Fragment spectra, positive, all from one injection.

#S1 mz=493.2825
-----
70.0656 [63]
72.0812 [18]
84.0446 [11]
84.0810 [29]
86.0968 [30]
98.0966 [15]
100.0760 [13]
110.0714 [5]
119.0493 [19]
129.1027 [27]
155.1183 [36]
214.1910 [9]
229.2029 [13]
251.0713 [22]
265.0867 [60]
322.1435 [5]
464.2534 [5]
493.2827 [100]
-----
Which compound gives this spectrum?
Main product ions: 265.0867 C17H13O3+, 155.1183 C8H15N2O+, 70.0656 C4H8N+. Best ion formula, uncertain: C28H37N4O4+. Estimated probability 0.50. It comes off at 153 s.
Ranked candidates for C28H36N4O4 [M+H]+: O=C1C2c3cc(ccc3OC2c2ccc(O)cc2)C2CC(O)=NCCCN1CCCCNCCCN2, p=0.21; other, p=0.79

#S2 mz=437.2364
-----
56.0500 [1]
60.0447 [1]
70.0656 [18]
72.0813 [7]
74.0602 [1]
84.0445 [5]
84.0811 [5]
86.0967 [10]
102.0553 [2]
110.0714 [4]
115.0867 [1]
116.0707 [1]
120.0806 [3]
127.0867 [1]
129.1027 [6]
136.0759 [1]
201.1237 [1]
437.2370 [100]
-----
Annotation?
Small ions: 86.0967 C5H12N+, 72.0813 C4H10N+, 70.0656 C4H8N+. Commonly read as 86.0967 (leucine or isoleucine immonium), 70.0656 (proline immonium), though other structures fit. It comes off at 155 s.

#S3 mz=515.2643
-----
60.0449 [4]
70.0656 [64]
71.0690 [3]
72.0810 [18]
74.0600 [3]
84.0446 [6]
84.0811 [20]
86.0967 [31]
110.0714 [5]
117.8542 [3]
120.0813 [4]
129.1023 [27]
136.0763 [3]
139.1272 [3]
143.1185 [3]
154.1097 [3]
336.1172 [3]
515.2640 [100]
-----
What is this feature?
C28H36N4NaO4+; most likely C28H36N4O4 as [M+Na]+. No structure assigned. This ion alone may not settle the call. Estimated probability 0.71. It comes off at 155 s.

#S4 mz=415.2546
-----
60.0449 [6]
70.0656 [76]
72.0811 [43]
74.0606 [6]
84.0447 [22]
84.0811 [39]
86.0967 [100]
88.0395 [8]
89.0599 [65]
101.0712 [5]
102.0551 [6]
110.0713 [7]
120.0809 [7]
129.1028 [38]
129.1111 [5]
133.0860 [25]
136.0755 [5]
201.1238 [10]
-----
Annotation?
Small ions: 89.0599 C4H9O2+, 86.0967 C5H12N+, 70.0656 C4H8N+. Commonly read as 89.0599 (polyethylene glycol unit), 86.0967 (leucine or isoleucine immonium), 70.0656 (proline immonium), though other structures fit. It comes off at 157 s.

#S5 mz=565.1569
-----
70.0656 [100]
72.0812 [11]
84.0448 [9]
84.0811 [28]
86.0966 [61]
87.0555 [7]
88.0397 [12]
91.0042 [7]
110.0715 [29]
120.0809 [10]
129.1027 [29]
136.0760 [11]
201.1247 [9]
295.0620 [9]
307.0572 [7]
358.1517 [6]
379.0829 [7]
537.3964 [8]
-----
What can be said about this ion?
Small ions: 110.0715 C5H8N3+, 86.0966 C5H12N+, 70.0656 C4H8N+. Commonly read as 110.0715 (histidine immonium), 86.0966 (leucine or isoleucine immonium), 70.0656 (proline immonium), though other structures fit. Tentative formulas, best first: C27H25N4O10+ (86% of fragment height). It comes off at 158 s.

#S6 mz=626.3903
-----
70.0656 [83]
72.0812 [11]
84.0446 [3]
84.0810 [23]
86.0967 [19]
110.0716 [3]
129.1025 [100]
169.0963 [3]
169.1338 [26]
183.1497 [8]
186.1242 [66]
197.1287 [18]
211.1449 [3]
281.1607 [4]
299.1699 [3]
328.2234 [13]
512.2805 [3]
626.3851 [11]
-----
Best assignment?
Best ion formula, uncertain: C29H52N7O8+. Estimated probability 0.75. It comes off at 160 s.

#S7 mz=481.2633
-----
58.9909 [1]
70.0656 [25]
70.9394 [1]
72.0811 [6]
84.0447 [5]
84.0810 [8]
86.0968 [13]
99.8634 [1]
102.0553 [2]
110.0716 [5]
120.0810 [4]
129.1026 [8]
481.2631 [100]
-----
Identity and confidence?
Best ion formula, uncertain: C21H38N4NaO7+. This ion alone may not settle the call. Estimated probability 0.73. It comes off at 163 s.

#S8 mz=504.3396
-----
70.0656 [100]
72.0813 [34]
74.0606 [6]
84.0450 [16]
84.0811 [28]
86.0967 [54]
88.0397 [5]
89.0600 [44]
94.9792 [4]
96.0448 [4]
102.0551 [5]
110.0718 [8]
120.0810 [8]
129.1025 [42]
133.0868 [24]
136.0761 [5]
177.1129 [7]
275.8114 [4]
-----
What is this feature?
Fragments: 177.1129 C8H17O4+, 133.0868 C6H13O3+, 89.0600 C4H9O2+. Best ion formula, uncertain: C22H50NO11+. Estimated probability 0.70. It comes off at 163 s.

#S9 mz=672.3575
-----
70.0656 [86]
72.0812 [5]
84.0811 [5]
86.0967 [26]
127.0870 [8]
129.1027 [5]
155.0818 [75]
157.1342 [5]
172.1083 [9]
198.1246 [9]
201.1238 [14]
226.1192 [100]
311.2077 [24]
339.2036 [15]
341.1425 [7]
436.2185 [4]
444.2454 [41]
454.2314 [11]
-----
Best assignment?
Best ion formula, uncertain: C29H50N7O11+. Estimated probability 0.62. It comes off at 164 s.

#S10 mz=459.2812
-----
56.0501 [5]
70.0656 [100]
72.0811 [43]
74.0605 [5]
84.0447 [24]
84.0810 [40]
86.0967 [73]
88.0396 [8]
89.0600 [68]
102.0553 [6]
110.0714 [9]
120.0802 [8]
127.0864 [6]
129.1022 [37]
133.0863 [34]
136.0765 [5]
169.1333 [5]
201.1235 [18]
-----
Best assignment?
Ion formula C21H39N4O7+; adduct and structure open. A better scan would help confirm this. Estimated probability 0.94. It comes off at 164 s.

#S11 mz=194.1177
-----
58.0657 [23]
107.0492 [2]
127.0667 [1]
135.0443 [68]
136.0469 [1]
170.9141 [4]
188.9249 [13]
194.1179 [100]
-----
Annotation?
Precursor loses C3H9N to 135.0443. Fragment formulas: 135.0443 C8H7O2+, 58.0657 C3H8N+. [M]+ of C11H16NO2; a weak lead is (4-carboxyphenyl)methyl-trimethylazanium, C[N+](C)(C)Cc1ccc(C(=O)O)cc1 or something close to it. Likely class: Benzene and substituted derivatives. Estimated probability 0.52. It comes off at 165 s.
Ranked candidates for C11H16NO2 [M]+: (4-carboxyphenyl)methyl-trimethylazanium, C[N+](C)(C)Cc1ccc(C(=O)O)cc1, p=0.43; (3-carboxyphenyl)methyl-trimethylazanium, C[N+](C)(C)Cc1cccc(C(=O)O)c1, p=0.03; other, p=0.54

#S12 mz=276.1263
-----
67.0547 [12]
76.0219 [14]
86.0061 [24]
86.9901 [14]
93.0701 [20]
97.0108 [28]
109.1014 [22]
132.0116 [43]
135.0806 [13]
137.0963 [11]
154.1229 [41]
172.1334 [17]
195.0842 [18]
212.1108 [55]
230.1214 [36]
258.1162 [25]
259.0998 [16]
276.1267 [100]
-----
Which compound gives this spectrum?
Precursor loses NH3 to 259.0998, H2O to 258.1162, CH2O2 to 230.1214, CH2O2 + H2O to 212.1108. Fragment formulas: 212.1108 C11H18NOS+, 154.1229 C9H16NO+, 132.0116 C4H6NO2S+. Tentatively 2-(7-carboxyheptyl)-1,3-thiazolidine-4-carboxylic acid, O=C(O)CCCCCCCC1NC(C(=O)O)CS1 (C12H21NO4S, [M+H]+). Likely class: Carboxylic acids and derivatives. Estimated probability 0.68. It comes off at 166 s.
Ranked candidates for C12H21NO4S [M+H]+: 2-(7-carboxyheptyl)-1,3-thiazolidine-4-carboxylic acid, O=C(O)CCCCCCCC1NC(C(=O)O)CS1, p=0.68; other, p=0.32

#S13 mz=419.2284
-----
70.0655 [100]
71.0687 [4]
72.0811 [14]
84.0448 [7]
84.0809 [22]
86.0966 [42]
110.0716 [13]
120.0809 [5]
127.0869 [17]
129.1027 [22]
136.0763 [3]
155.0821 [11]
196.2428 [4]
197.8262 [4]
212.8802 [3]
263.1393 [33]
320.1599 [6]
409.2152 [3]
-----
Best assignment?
Small ions: 129.1027 C6H13N2O+, 86.0966 C5H12N+, 70.0655 C4H8N+. Commonly read as 86.0966 (leucine or isoleucine immonium), 70.0655 (proline immonium), though other structures fit. It comes off at 167 s.

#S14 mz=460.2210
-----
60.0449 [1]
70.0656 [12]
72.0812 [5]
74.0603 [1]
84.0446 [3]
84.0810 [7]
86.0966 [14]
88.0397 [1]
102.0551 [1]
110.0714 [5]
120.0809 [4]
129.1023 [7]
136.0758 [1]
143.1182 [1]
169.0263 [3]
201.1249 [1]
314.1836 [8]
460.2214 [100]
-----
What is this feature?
Peaks explained: 314.1836 C16H25N3NaO2+, 129.1023 C6H13N2O+, 86.0966 C5H12N+, 70.0656 C4H8N+. C25H31N3NaO4+; most likely C25H31N3O4 as [M+Na]+. No structure assigned. Estimated probability 0.76. It comes off at 171 s.
Ranked candidates for C25H31N3O4 [M+Na]+: Dicoumaroyl Spermidine, O=C(C=Cc1ccc(O)cc1)NCCCCNCCCNC(=O)C=Cc1ccc(O)cc1, p=0.14; O=C1CC(c2ccc(O)cc2)NCCCN(C(=O)C=Cc2ccc(O)cc2)CCCCN1, p=0.13; Lunarine, O=C1CCC23C=CC(=O)NCCCCNCCCNC(=O)C=Cc4ccc(c2c4)OC3C1, p=0.08; other, p=0.65

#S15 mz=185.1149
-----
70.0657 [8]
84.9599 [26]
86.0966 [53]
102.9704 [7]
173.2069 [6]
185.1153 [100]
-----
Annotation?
No confident match or formula. It comes off at 176 s.

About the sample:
Species: Mus musculus
MS platform: Q Exactive
Sample: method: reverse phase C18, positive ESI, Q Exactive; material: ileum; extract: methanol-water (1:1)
Data set: ABX 3D Mouse Plates 1-16
